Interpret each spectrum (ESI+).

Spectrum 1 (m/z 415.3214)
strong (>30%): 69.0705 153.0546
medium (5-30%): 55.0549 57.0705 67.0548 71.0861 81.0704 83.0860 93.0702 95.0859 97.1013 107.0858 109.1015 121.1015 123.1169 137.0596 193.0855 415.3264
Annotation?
Fragments with one fitting formula: 153.0546 C8H9O3+, 123.1169 C9H15+, 109.1015 C8H13+, 107.0858 C8H11+, 97.1013 C7H13+, 95.0859 C7H11+, 93.0702 C7H9+, 83.0860 C6H11+, 81.0704 C6H9+, 71.0861 C5H11+, 69.0705 C5H9+, 67.0548 C5H7+, 57.0705 C4H9+. Retention 7.6 min.

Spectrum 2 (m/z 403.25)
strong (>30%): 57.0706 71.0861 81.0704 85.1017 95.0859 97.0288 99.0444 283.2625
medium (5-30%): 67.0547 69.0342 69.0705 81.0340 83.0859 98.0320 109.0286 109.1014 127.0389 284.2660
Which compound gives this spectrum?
Fragments with one fitting formula: 127.0389 C6H7O3+, 109.1014 C8H13+, 109.0286 C6H5O2+, 99.0444 C5H7O2+, 97.0288 C5H5O2+, 95.0859 C7H11+, 85.1017 C6H13+, 83.0859 C6H11+, 81.0704 C6H9+, 81.0340 C5H5O+, 71.0861 C5H11+, 69.0705 C5H9+, 69.0342 C4H5O+, 67.0547 C5H7+. Retention 6.8 min.

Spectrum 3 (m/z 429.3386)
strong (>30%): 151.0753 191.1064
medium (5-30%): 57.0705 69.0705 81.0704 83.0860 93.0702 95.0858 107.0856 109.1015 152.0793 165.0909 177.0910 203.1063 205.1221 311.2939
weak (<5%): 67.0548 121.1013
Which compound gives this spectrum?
Fragments with one fitting formula: 109.1015 C8H13+, 107.0856 C8H11+, 95.0858 C7H11+, 93.0702 C7H9+, 83.0860 C6H11+, 81.0704 C6H9+, 69.0705 C5H9+, 57.0705 C4H9+. Retention 7.1 min.

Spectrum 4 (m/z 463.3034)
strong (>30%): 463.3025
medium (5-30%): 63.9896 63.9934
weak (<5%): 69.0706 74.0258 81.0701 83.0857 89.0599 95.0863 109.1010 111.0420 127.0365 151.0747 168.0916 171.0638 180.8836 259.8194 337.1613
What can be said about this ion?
Fragments with one fitting formula: 109.1010 C8H13+, 89.0599 C4H9O2+, 83.0857 C6H11+, 81.0701 C6H9+. Possible markers: 89.0599 (polyethylene glycol unit). Retention 6.5 min.

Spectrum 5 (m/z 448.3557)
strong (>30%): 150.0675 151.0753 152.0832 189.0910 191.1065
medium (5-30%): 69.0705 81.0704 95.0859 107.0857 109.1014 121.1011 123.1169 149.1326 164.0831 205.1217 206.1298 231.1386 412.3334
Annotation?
Fragments with one fitting formula: 149.1326 C11H17+, 123.1169 C9H15+, 109.1014 C8H13+, 107.0857 C8H11+, 95.0859 C7H11+, 81.0704 C6H9+, 69.0705 C5H9+. Retention 6.9 min.

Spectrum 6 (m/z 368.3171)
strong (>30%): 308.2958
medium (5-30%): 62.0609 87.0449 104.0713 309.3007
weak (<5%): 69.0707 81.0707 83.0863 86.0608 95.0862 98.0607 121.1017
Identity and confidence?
Fragments with one fitting formula: 104.0713 C4H10NO2+. Retention 7.5 min.

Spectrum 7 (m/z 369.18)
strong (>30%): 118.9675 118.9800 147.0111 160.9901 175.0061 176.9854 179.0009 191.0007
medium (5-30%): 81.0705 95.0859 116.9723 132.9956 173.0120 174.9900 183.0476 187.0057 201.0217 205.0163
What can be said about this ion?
Likely metal adduct ion. Retention 7.0 min.

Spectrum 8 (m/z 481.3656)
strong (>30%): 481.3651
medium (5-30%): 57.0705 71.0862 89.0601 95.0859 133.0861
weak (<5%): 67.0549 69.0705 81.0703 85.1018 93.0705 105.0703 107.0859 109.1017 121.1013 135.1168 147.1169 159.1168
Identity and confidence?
Fragments with one fitting formula: 159.1168 C12H15+, 147.1169 C11H15+, 133.0861 C6H13O3+, 109.1017 C8H13+, 107.0859 C8H11+, 105.0703 C8H9+, 95.0859 C7H11+, 93.0705 C7H9+, 89.0601 C4H9O2+, 85.1018 C6H13+, 81.0703 C6H9+, 71.0862 C5H11+, 69.0705 C5H9+, 57.0705 C4H9+. Possible markers: 133.0861 (polyethylene glycol unit), 89.0601 (polyethylene glycol unit). Retention 7.2 min.

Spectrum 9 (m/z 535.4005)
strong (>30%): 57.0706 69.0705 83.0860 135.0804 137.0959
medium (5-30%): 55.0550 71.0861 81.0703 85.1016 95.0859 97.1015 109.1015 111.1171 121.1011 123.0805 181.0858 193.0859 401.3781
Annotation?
Fragments with one fitting formula: 137.0959 C9H13O+, 135.0804 C9H11O+, 123.0805 C8H11O+, 111.1171 C8H15+, 109.1015 C8H13+, 97.1015 C7H13+, 95.0859 C7H11+, 85.1016 C6H13+, 83.0860 C6H11+, 81.0703 C6H9+, 71.0861 C5H11+, 69.0705 C5H9+. Retention 7.2 min.

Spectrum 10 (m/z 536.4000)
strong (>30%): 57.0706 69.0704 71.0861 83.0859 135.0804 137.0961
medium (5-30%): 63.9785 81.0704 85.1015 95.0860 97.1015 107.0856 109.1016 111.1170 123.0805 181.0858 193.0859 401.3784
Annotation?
Fragments with one fitting formula: 137.0961 C9H13O+, 135.0804 C9H11O+, 123.0805 C8H11O+, 111.1170 C8H15+, 109.1016 C8H13+, 107.0856 C8H11+, 97.1015 C7H13+, 95.0860 C7H11+, 85.1015 C6H13+, 83.0859 C6H11+, 81.0704 C6H9+, 71.0861 C5H11+, 69.0704 C5H9+. Retention 7.2 min.

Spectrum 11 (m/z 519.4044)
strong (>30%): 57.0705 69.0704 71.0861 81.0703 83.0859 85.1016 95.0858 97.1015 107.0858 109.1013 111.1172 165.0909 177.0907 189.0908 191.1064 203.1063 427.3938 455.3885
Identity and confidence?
Fragments with one fitting formula: 111.1172 C8H15+, 109.1013 C8H13+, 107.0858 C8H11+, 97.1015 C7H13+, 95.0858 C7H11+, 85.1016 C6H13+, 83.0859 C6H11+, 81.0703 C6H9+, 71.0861 C5H11+, 69.0704 C5H9+. Retention 7.7 min.

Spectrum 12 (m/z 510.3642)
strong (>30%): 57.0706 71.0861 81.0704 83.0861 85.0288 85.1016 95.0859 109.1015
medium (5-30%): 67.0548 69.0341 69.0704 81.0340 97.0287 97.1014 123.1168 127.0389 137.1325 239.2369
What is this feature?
Fragments with one fitting formula: 137.1325 C10H17+, 127.0389 C6H7O3+, 123.1168 C9H15+, 109.1015 C8H13+, 97.1014 C7H13+, 97.0287 C5H5O2+, 95.0859 C7H11+, 85.1016 C6H13+, 85.0288 C4H5O2+, 83.0861 C6H11+, 81.0704 C6H9+, 81.0340 C5H5O+, 71.0861 C5H11+, 69.0704 C5H9+, 69.0341 C4H5O+, 67.0548 C5H7+. Retention 6.5 min.

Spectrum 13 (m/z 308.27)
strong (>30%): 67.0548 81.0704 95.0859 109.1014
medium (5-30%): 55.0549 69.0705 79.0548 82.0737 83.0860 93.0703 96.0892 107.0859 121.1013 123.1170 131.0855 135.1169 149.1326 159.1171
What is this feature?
Fragments with one fitting formula: 149.1326 C11H17+, 135.1169 C10H15+, 123.1170 C9H15+, 109.1014 C8H13+, 107.0859 C8H11+, 95.0859 C7H11+, 93.0703 C7H9+, 83.0860 C6H11+, 81.0704 C6H9+, 79.0548 C6H7+, 69.0705 C5H9+, 67.0548 C5H7+. Retention 6.9 min.

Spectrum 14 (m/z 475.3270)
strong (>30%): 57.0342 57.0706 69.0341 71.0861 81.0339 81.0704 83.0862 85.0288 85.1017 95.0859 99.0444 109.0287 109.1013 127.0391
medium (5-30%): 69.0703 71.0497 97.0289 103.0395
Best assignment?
Fragments with one fitting formula: 127.0391 C6H7O3+, 109.1013 C8H13+, 109.0287 C6H5O2+, 103.0395 C4H7O3+, 99.0444 C5H7O2+, 97.0289 C5H5O2+, 95.0859 C7H11+, 85.1017 C6H13+, 85.0288 C4H5O2+, 83.0862 C6H11+, 81.0704 C6H9+, 81.0339 C5H5O+, 71.0861 C5H11+, 71.0497 C4H7O+, 69.0703 C5H9+, 69.0341 C4H5O+. Retention 6.5 min.

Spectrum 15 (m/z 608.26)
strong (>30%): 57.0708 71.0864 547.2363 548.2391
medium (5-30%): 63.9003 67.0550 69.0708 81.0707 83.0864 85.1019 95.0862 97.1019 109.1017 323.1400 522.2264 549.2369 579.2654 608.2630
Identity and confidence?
Fragments with one fitting formula: 109.1017 C8H13+, 97.1019 C7H13+, 95.0862 C7H11+. Retention 7.5 min.

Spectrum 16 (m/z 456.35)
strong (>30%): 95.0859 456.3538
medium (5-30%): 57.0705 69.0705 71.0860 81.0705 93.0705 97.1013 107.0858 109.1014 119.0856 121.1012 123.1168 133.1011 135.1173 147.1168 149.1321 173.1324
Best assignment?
Fragments with one fitting formula: 173.1324 C13H17+, 147.1168 C11H15+, 135.1173 C10H15+, 133.1011 C10H13+, 123.1168 C9H15+, 119.0856 C9H11+, 109.1014 C8H13+, 107.0858 C8H11+, 97.1013 C7H13+, 95.0859 C7H11+, 93.0705 C7H9+, 81.0705 C6H9+, 71.0860 C5H11+, 69.0705 C5H9+, 57.0705 C4H9+. Retention 7.2 min.

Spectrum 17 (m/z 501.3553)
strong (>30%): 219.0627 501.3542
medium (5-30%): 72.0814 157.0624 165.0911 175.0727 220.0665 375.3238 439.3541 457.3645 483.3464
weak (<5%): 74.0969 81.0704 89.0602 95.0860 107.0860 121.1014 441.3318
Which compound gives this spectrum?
Fragments with one fitting formula: 72.0814 C4H10N+. Retention 7.2 min.

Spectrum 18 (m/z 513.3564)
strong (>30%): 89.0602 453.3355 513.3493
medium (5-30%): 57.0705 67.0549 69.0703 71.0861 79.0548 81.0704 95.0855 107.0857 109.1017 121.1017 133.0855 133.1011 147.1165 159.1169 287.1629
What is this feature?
Fragments with one fitting formula: 159.1169 C12H15+, 133.1011 C10H13+, 109.1017 C8H13+, 107.0857 C8H11+, 95.0855 C7H11+, 89.0602 C4H9O2+, 81.0704 C6H9+, 79.0548 C6H7+, 71.0861 C5H11+, 69.0703 C5H9+, 57.0705 C4H9+. Possible markers: 89.0602 (polyethylene glycol unit). Retention 7.6 min.

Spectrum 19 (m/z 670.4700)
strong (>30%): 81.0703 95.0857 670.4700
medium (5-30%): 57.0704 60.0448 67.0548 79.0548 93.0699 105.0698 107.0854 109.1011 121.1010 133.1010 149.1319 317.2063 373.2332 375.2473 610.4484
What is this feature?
Fragments with one fitting formula: 133.1010 C10H13+, 109.1011 C8H13+, 107.0854 C8H11+, 105.0698 C8H9+, 95.0857 C7H11+, 93.0699 C7H9+, 81.0703 C6H9+, 79.0548 C6H7+, 67.0548 C5H7+, 60.0448 C2H6NO+, 57.0704 C4H9+. Retention 7.7 min.

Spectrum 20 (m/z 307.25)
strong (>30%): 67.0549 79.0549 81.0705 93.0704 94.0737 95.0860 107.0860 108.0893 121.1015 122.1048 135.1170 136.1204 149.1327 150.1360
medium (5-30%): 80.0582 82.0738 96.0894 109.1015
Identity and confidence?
Fragments with one fitting formula: 107.0860 C8H11+, 95.0860 C7H11+, 93.0704 C7H9+, 81.0705 C6H9+, 79.0549 C6H7+. Retention 6.6 min.

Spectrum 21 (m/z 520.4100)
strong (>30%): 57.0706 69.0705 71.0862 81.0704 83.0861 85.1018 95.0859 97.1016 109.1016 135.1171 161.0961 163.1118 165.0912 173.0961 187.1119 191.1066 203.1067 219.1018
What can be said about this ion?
Fragments with one fitting formula: 173.0961 C12H13O+, 163.1118 C11H15O+, 135.1171 C10H15+, 109.1016 C8H13+, 97.1016 C7H13+, 95.0859 C7H11+, 85.1018 C6H13+, 83.0861 C6H11+, 81.0704 C6H9+, 71.0862 C5H11+, 69.0705 C5H9+. Retention 7.6 min.

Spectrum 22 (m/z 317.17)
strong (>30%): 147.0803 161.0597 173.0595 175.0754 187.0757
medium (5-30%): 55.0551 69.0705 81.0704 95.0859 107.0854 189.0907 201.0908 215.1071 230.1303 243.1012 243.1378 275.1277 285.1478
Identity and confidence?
Probably not a sample metabolite as such: calcium adduct ion, CaC14H31NO2S+. Retention 6.3 min.

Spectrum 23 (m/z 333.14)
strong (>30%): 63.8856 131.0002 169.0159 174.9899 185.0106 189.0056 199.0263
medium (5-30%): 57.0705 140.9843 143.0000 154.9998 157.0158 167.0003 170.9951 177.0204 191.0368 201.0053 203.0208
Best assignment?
Fragments with one fitting formula: 57.0705 C4H9+. Retention 6.8 min.

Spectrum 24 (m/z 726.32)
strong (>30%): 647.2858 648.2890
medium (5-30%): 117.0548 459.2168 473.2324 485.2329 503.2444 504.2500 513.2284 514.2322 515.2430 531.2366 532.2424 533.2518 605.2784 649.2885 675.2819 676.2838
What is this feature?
Fragments with one fitting formula: 117.0548 C5H9O3+. Retention 7.5 min.

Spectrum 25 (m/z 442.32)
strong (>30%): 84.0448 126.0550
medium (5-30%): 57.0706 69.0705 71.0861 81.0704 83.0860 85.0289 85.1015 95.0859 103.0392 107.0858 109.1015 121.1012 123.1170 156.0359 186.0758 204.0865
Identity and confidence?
Fragments with one fitting formula: 126.0550 C6H8NO2+, 123.1170 C9H15+, 109.1015 C8H13+, 107.0858 C8H11+, 103.0392 C4H7O3+, 95.0859 C7H11+, 85.1015 C6H13+, 85.0289 C4H5O2+, 84.0448 C4H6NO+, 83.0860 C6H11+, 81.0704 C6H9+, 71.0861 C5H11+, 69.0705 C5H9+. Possible markers: 84.0448 (glutamate or glutamine fragment). Retention 6.5 min.

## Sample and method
Sample origin: Euphorbiaceae
Instrument: Q-Exactive Plus
Study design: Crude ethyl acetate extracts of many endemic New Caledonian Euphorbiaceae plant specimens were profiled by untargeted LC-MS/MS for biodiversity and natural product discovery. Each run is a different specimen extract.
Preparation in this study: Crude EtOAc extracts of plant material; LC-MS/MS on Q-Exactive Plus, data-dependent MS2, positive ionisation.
Method: Q-Exactive Plus, ddMS2, positive mode
Extract: ethyl acetate
Setting: New Caledonia
Material: plant crude extract
Project: New Caledonian Euphorbiaceae part2
